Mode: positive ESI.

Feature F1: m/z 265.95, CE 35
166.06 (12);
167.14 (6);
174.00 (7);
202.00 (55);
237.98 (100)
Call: Likely inorganic or metal-containing ion. This scan alone may not settle the call. (p = 0.78). Observed at 56.4 min.

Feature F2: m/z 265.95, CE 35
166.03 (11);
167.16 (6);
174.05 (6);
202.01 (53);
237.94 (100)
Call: Likely inorganic or metal-containing ion. This scan alone may not settle the call. (p = 0.77). Observed at 56.3 min.

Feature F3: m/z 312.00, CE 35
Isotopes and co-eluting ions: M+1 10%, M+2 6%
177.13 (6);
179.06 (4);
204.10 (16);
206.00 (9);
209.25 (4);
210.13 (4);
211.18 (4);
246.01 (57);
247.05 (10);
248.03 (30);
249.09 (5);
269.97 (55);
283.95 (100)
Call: Likely inorganic or metal-containing ion. This scan alone may not settle the call. (p = 0.78). Observed at 56.3 min.

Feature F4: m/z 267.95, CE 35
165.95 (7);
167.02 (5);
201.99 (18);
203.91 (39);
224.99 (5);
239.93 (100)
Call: Likely inorganic or metal-containing ion. This scan alone may not settle the call. (p = 0.78). Observed at 56.3 min.

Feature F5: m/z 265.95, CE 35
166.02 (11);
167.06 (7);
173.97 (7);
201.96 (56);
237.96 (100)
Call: Likely inorganic or metal-containing ion. (p = 0.80). Observed at 56.3 min.

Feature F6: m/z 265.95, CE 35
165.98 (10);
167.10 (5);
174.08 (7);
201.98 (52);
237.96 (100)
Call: Likely inorganic or metal-containing ion. This scan alone may not settle the call. (p = 0.78). Observed at 56.4 min.

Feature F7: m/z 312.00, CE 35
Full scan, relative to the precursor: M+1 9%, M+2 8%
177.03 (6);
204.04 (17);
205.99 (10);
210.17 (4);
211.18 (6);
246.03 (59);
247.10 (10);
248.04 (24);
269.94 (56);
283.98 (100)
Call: Likely inorganic or metal-containing ion. This scan alone may not settle the call. (p = 0.78). Observed at 56.4 min.

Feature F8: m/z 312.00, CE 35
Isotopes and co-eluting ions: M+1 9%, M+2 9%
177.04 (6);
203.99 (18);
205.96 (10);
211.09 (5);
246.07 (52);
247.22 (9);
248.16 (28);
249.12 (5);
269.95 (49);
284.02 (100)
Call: Likely inorganic or metal-containing ion. This scan alone may not settle the call. (p = 0.78). Observed at 56.3 min.

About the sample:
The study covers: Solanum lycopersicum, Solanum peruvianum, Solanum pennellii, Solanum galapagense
Acquired on: LTQ-FT (Thermo Fisher Scientific)
Sample: tissue: fruit; cultivar: LA3858; organism: Solanum peruvianum
Study: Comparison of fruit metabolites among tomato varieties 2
